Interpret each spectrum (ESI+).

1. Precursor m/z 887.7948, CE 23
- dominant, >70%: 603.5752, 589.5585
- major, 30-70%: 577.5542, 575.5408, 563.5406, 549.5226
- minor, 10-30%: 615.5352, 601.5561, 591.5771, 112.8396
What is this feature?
Ion formula probably C55H106NaO6+. What was isolated is the M+2 isotope of that ion. Eluted at 783 s.

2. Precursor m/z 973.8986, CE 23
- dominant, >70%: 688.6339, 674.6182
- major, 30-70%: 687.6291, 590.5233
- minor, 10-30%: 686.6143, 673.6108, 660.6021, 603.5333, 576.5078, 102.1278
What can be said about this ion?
The ion is C62H118NO6+. What was isolated is the M+1 isotope of that ion. Eluted at 806 s.

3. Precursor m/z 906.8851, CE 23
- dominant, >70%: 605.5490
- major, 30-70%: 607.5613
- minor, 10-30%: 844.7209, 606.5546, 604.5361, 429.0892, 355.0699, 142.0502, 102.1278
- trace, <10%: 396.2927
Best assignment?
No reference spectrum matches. No formula scored well. The spectrum may be mixed. Eluted at 797 s.

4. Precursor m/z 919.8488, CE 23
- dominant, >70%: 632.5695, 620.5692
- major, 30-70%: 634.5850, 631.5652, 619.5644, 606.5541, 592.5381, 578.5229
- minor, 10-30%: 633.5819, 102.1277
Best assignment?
The ion is C58H112NO6+. What was isolated is the M+1 isotope of that ion. Eluted at 775 s.

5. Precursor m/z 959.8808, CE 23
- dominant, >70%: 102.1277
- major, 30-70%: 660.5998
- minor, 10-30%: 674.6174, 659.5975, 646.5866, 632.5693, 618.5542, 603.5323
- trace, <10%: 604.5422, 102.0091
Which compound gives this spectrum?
Ion formula probably C61H116NO6+. What was isolated is the M+1 isotope of that ion. Eluted at 791 s.

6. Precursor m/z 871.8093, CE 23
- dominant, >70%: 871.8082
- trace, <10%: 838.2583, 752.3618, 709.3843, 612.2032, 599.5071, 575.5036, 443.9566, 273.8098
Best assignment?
Ion formula probably C55H108NaO5+. Another ion of the same compound would help confirm this. Eluted at 817 s.

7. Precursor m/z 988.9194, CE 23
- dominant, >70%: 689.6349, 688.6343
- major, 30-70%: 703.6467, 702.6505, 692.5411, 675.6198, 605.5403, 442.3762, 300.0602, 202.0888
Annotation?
Ion formula probably C63H120NO6+. What was isolated is the M+2 isotope of that ion. The spectrum may be mixed. Eluted at 818 s.

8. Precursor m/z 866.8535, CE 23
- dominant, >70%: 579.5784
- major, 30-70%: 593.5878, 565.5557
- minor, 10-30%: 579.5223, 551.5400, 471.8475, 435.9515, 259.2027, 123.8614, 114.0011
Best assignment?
Ion formula probably C55H112NO5+. Eluted at 815 s.

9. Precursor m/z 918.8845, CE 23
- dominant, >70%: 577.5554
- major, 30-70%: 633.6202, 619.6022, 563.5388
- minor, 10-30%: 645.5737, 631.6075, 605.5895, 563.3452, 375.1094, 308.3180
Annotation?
Ion formula probably C59H116NO5+. Eluted at 823 s.

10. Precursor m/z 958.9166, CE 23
- dominant, >70%: 102.1277 [C6H16N+]
- trace, <10%: 898.8010, 673.6092, 619.5534
Identity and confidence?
Ion formula probably C62H120NO5+. Another ion of the same compound would help confirm this. Eluted at 774 s.

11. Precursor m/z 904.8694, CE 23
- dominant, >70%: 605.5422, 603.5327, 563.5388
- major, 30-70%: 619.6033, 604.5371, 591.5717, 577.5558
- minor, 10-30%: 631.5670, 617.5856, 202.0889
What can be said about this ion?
Ion formula probably C58H114NO5+. Eluted at 811 s.

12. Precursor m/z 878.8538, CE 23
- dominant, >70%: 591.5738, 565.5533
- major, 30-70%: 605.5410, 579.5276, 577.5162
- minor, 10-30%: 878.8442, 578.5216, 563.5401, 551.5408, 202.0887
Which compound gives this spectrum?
The ion is C56H112NO5+. Eluted at 806 s.

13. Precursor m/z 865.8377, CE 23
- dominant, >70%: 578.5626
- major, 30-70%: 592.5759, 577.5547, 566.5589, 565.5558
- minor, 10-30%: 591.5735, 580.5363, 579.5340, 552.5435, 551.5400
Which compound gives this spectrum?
Ion formula probably C55H110NO5+. Eluted at 794 s.

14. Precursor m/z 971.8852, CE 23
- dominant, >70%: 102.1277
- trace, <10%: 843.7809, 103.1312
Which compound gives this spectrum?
The ion is C62H116NO6+. Class: Glycerolipids. What was isolated is the M+1 isotope of that ion. Eluted at 792 s.

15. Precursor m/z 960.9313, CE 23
- dominant, >70%: 102.1277 [C6H16N+]
What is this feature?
Ion formula probably C62H122NO5+. Another ion of the same compound would help confirm this. Eluted at 787 s.

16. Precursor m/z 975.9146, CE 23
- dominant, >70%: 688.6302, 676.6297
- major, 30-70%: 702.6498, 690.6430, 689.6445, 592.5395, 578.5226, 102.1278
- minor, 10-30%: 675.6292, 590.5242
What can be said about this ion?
The ion is C62H120NO6+. What was isolated is the M+1 isotope of that ion. Eluted at 825 s.

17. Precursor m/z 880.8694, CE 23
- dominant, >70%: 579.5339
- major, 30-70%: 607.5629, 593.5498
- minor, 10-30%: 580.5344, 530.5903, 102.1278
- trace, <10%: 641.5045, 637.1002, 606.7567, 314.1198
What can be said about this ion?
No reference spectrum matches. No formula scored well. Eluted at 793 s.

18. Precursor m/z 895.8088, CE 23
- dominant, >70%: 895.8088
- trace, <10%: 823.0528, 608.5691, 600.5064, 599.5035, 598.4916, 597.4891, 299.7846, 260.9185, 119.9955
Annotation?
The ion is C57H108NaO5+. Another ion of the same compound would help confirm this. Eluted at 801 s.

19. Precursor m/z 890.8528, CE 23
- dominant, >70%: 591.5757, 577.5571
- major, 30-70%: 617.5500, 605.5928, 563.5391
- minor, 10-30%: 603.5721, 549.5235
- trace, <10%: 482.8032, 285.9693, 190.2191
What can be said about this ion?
The ion is C57H112NO5+. A better scan would help confirm this. Eluted at 800 s.

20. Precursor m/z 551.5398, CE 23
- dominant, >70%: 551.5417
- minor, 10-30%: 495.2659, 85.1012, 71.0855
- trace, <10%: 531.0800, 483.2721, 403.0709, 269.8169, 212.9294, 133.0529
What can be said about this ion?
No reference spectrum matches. No formula scored well. Eluted at 795 s.

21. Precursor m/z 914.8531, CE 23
- dominant, >70%: 577.5552 [C38H73O3+]
- major, 30-70%: 615.5703 [C41H75O3+], 563.5367
- minor, 10-30%: 641.5525, 637.0028, 629.5850 [C42H77O3+], 565.5580 [C40H71N+•], 470.8620
- trace, <10%: 526.4359, 257.9444
What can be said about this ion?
Ion formula probably C59H112NO5+. Another ion of the same compound would help confirm this. Eluted at 794 s.

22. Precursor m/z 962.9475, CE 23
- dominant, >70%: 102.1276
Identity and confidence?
Ion formula probably C62H124NO5+. Eluted at 807 s.

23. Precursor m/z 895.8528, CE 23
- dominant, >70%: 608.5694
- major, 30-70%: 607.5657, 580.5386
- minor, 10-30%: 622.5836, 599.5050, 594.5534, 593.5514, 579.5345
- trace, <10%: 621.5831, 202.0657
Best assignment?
The ion is C56H112NO6+. What was isolated is the M+1 isotope of that ion. Eluted at 792 s.

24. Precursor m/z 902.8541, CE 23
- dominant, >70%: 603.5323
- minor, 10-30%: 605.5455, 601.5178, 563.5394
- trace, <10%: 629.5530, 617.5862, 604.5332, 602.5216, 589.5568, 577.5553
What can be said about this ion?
Ion formula probably C58H112NO5+. The spectrum may be mixed. Eluted at 796 s.

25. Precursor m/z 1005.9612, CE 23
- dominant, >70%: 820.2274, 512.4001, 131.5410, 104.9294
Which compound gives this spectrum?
Ion formula probably C64H126NO6+. What was isolated is the M+1 isotope of that ion. Eluted at 796 s.

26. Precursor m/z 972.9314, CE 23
- dominant, >70%: 102.1277 [C6H16N+]
- trace, <10%: 884.7328, 788.7831 [C52H102NO3+ loss of C11H20O2], 733.7300, 597.7823, 525.2015, 420.2546, 348.1396, 313.3041, 139.0682
What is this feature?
Ion formula probably C63H122NO5+. Another ion of the same compound would help confirm this. Eluted at 786 s.

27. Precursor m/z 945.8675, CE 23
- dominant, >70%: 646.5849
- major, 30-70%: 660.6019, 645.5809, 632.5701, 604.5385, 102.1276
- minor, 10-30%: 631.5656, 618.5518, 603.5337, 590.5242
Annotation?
The ion is C60H114NO6+. What was isolated is the M+1 isotope of that ion. Eluted at 780 s.

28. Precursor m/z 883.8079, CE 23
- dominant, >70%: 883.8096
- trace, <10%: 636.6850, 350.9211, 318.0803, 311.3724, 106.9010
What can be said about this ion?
The ion is C56H108NaO5+. Another ion of the same compound would help confirm this. Eluted at 808 s.

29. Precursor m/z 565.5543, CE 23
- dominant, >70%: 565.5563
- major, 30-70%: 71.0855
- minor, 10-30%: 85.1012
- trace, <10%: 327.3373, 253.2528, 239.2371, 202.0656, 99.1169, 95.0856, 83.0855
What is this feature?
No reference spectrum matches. Ranked ion formulas (unconfirmed): C37H73O3+ (score 0.27, explains 65%). Eluted at 791 s.

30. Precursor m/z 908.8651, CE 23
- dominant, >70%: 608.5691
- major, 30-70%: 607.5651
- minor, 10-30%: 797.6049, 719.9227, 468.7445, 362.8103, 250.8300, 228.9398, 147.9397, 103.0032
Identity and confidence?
Ion formula probably C57H114NO6+. The spectrum may be mixed. Eluted at 814 s.

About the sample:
Organism: Homo sapiens
Acquired on: Thermo Orbitrap Exploris 240
Preparation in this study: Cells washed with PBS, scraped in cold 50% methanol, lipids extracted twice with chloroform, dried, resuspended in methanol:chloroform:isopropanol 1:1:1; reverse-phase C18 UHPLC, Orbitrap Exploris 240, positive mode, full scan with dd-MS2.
Treatment: HCMV infection (TB40/E-GFP)
Strain: HFF-hTERT fibroblasts
Material: cultured fibroblast cells
Time: 72 hours post infection
Title: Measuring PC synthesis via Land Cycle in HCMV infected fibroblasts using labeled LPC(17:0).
